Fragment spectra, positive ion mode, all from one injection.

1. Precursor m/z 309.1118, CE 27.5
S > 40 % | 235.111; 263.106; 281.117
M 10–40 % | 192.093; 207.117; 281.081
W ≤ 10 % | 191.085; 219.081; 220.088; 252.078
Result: Ion C19H17O4+, likely [M+H]+ of C19H16O4; structure open.
Peak formulas, by exact mass: 191.085 C15H11+; 192.093 C15H12+•; 207.117 C16H15+; 219.081 C16H11O+; 235.111 C17H15O+; 263.106 C18H15O2+; 281.081 C17H13O4+; 281.117 C18H17O3+

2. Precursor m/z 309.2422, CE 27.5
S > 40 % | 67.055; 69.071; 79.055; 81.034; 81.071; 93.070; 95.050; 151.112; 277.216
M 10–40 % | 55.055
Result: A weak lead: FA 18:3;O methyl ester, C19H32O3, [M+H]+.
Peak formulas, by exact mass: 55.055 C4H7+; 67.055 C5H7+; 69.071 C5H9+; 79.055 C6H7+; 81.034 C5H5O+; 81.071 C6H9+; 93.070 C7H9+; 95.050 C6H7O+; 151.112 C10H15O+; 277.216 C18H29O2+

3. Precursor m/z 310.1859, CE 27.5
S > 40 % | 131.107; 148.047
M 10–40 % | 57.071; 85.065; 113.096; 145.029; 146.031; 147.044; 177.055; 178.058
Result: Tentative composition C13H28NO7+.
Chance of each structure for C13H24O7 [M+NH4]+: 0.20 Heptopyranosides, CCCCCCC(=O)OC1OC(CO)C(O)C(O)C1O; 0.80 something else
Peak formulas, by exact mass: 57.071 C4H9+; 85.065 C5H9O+; 113.096 C7H13O+; 131.107 C7H15O2+; 145.029 C9H5O2+; 147.044 C9H7O2+
